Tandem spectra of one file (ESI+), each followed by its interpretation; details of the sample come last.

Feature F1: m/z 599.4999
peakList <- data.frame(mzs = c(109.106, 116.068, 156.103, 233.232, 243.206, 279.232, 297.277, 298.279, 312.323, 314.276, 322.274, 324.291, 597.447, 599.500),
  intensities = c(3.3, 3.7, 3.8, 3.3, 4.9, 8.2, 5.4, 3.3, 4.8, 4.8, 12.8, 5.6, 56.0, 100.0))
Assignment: Ion formula C37H68NaO4+; adduct and structure open. A better scan would help confirm this. Observed at 677 s.

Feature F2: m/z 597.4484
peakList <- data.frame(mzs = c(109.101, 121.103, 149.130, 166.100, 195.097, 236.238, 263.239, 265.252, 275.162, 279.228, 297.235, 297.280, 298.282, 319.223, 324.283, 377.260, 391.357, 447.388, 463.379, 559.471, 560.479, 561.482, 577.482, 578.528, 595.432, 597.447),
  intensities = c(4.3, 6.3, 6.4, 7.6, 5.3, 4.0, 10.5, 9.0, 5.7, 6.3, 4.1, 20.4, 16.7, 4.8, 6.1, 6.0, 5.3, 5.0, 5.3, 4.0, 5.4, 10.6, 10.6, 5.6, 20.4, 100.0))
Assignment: Best ion formula, uncertain: C36H62NaO5+. This ion alone may not settle the call. Observed at 675 s.

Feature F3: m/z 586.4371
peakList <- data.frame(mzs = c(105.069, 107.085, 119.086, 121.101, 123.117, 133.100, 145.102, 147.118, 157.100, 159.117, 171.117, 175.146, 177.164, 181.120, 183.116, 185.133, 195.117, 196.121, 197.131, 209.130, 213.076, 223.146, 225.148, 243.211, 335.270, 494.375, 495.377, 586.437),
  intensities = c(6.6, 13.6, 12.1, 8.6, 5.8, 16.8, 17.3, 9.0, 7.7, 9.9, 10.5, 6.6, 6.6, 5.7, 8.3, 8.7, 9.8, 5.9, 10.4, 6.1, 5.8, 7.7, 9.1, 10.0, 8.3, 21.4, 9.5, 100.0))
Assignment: By mass alone: 171.117 C13H15+, 145.102 C11H13+, 133.100 C10H13+, 119.086 C9H11+, 107.085 C8H11+. Observed at 697 s.

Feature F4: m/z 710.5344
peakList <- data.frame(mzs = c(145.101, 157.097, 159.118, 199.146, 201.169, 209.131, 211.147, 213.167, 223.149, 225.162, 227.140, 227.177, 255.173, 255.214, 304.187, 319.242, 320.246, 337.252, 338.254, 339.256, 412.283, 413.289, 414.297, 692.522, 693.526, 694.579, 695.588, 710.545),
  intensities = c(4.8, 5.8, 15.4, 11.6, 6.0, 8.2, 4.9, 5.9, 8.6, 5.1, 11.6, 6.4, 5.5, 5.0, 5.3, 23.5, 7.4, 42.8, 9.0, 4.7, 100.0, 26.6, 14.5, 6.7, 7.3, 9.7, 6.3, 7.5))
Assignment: C44H72NO6+; most likely C44H71NO6 as [M+H]+. No structure assigned. Class: Steroids and steroid derivatives. A better scan would help confirm this. (p = 0.79). Observed at 682 s.
Possible structures for C44H71NO6 [M+H]+ (probability): CCCCCC=CCC=CCC=CCCCCC(=O)OC1CCC2(C)C(CCC3C2CC(O)C2(C)C(C(C)CCC(=O)NCC(=O)O)CCC32)C1 (in silico) 13%; something else 87%

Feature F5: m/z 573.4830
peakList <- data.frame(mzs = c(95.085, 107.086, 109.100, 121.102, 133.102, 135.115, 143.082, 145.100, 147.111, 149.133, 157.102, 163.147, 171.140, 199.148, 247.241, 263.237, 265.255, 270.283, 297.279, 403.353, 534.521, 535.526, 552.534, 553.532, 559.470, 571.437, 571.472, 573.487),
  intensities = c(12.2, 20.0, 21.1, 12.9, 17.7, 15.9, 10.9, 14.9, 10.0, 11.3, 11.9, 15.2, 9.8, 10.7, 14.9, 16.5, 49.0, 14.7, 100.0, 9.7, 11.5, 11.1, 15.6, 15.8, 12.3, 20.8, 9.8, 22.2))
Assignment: By mass alone: 163.147 C12H19+, 145.100 C11H13+, 133.102 C10H13+, 109.100 C8H13+, 107.086 C8H11+. Observed at 704 s.

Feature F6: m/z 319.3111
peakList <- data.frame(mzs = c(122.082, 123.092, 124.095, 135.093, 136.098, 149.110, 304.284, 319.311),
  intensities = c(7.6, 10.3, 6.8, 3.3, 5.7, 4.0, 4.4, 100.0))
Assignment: Ion formula C21H39N2+; adduct and structure open. A better scan would help confirm this. Observed at 719 s.

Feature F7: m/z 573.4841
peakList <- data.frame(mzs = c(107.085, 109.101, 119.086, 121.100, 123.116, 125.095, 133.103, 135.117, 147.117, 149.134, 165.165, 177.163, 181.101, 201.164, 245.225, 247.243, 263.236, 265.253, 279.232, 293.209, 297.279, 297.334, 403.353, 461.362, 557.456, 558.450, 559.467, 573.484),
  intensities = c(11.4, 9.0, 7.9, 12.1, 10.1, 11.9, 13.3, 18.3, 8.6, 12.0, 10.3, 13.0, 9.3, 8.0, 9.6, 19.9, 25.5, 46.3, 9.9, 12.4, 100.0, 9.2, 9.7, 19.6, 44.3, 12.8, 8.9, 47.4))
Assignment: By mass alone: 147.117 C11H15+, 135.117 C10H15+, 119.086 C9H11+, 109.101 C8H13+, 107.085 C8H11+. Observed at 706 s.

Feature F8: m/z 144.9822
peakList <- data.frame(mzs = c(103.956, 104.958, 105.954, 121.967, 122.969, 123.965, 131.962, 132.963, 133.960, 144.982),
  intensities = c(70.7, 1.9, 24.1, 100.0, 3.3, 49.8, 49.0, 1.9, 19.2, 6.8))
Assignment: Likely inorganic or metal-containing ion. (p = 0.80). Observed at 705 s.

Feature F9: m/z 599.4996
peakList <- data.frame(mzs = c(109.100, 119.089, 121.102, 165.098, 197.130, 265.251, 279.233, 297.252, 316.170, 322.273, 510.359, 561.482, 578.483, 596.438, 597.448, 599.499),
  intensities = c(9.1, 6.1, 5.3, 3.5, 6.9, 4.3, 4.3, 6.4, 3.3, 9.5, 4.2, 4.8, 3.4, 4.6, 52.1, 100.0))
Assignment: Ion formula C37H68NaO4+; adduct and structure open. A better scan would help confirm this. Observed at 676 s.

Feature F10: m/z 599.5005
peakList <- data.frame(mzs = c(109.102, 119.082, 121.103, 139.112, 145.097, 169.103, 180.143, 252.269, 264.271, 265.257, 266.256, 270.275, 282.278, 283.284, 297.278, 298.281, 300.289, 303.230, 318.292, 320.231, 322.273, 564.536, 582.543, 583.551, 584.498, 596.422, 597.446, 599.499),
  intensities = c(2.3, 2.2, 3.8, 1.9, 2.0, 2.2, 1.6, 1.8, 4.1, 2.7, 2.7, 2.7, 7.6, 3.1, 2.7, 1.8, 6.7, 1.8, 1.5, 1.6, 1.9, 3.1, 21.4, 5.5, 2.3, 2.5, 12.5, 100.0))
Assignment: Best ion formula, uncertain: C37H68NaO4+. A better scan would help confirm this. Observed at 686 s.

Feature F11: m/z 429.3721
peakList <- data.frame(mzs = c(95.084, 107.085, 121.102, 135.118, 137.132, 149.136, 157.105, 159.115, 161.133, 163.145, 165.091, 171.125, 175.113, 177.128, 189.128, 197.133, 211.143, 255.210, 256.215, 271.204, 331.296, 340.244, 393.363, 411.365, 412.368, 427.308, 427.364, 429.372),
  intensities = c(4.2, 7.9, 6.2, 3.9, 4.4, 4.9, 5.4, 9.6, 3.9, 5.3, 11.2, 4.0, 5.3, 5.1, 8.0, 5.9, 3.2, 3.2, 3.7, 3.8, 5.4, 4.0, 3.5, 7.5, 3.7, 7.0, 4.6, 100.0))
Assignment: Fragment formulas: 189.128 C13H17O+, 165.091 C10H13O2+, 107.085 C8H11+. Ion formula C29H49O2+; adduct and structure open. Observed at 686 s.

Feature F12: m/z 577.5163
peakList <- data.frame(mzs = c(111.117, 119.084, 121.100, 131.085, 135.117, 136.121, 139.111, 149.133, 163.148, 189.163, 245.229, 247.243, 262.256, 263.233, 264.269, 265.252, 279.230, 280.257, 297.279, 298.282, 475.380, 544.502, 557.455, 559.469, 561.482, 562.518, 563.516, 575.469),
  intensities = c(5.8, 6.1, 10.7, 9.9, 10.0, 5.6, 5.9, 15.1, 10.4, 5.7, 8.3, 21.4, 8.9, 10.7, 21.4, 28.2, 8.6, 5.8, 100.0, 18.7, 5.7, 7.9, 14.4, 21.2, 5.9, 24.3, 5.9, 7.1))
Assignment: Best ion formula, uncertain: C37H69O4+. Class: Fatty Acyls. A better scan would help confirm this. (p = 0.89). Observed at 687 s.

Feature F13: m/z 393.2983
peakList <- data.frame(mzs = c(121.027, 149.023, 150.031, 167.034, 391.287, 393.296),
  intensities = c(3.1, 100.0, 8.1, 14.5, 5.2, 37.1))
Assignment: C22H42NaO4+; most likely C22H42O4 as [M+Na]+. No structure assigned. Observed at 674 s.

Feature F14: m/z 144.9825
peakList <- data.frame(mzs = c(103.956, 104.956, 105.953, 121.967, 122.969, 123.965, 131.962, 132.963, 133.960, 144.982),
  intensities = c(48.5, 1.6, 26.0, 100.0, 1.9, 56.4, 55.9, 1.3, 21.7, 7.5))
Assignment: Likely inorganic or metal-containing ion. (p = 0.80). Observed at 674 s.

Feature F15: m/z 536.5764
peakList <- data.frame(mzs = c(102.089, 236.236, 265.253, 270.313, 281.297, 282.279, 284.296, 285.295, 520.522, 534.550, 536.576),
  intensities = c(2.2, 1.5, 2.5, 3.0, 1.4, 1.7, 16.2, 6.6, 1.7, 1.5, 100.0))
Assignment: Tentatively N-octadecyloctadecanamide, CCCCCCCCCCCCCCCCCCNC(=O)CCCCCCCCCCCCCCCCC or a related isomer (C36H73NO, [M+H]+). Class: Fatty Acyls. A better scan would help confirm this. (p = 0.60). Observed at 721 s.
Possible structures for C36H73NO [M+H]+ (probability): N-octadecyloctadecanamide, CCCCCCCCCCCCCCCCCCNC(=O)CCCCCCCCCCCCCCCCC 60%; 16-methyl-N-(16-methylheptadecyl)heptadecanamide, CC(C)CCCCCCCCCCCCCCCNC(=O)CCCCCCCCCCCCCCC(C)C 5%; something else 35%

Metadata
Organism or sample type: Homo sapiens
Instrument: maXis
Study design: Fecal samples from people with cystic fibrosis were profiled by LC-MS for GNPS analysis.
Sample metadata: clinical group: cystic fibrosis; material: feces
Dataset: CF Fecal study
MassIVE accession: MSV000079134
